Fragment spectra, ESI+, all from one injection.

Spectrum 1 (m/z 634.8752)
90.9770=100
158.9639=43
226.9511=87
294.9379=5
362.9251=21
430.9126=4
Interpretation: Likely inorganic or metal-containing ion. Confidence 0.80. It comes off at 12.1 min.

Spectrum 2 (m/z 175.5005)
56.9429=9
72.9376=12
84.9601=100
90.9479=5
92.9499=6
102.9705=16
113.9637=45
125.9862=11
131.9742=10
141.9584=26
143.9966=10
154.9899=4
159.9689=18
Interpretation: Likely inorganic or metal-containing ion. Confidence 0.80. It comes off at 12.3 min.

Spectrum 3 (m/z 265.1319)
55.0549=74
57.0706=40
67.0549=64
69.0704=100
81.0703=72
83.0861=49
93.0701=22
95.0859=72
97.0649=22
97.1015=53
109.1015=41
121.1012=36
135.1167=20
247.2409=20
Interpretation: Small ions: 135.1167 C10H15+, 121.1012 C9H13+, 109.1015 C8H13+, 97.1015 C7H13+, 95.0859 C7H11+, 93.0701 C7H9+, 83.0861 C6H11+, 81.0703 C6H9+, 69.0704 C5H9+, 67.0549 C5H7+, 57.0706 C4H9+, 55.0549 C4H7+. It comes off at 9.2 min.

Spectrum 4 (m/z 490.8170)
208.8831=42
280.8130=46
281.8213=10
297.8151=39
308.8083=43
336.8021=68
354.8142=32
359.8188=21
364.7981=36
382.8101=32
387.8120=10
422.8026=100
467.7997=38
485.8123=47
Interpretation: Likely inorganic or metal-containing ion. Confidence 0.80. It comes off at 9.4 min.

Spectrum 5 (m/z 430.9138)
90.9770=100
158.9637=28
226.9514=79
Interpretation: Probably not a sample metabolite as such: salt cluster ion, C6H6O12Na7+. Confidence 0.84. It comes off at 11.0 min.

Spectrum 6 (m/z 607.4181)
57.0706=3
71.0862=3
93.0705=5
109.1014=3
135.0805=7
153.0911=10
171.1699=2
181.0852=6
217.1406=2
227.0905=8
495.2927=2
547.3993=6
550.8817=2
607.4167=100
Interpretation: Losses from the precursor: C2H4O2 to 547.3993. Small ions: 109.1014 C8H13+, 93.0705 C7H9+, 71.0862 C5H11+, 57.0706 C4H9+. Candidate ion formulas, none certain: C35H59O8+ (74% of fragment height); C33H60NaO8+ (79% of fragment height). It comes off at 9.6 min.

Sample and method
MS platform: Q Exactive Plus
State: OK
Extract: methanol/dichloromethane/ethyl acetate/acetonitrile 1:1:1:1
Material: backyard soil
Setting: city: Binger
Method: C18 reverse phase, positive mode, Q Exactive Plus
Title: Universtiy of Oklahoma USA soils 2019
Tags: soil, citizen science
Repository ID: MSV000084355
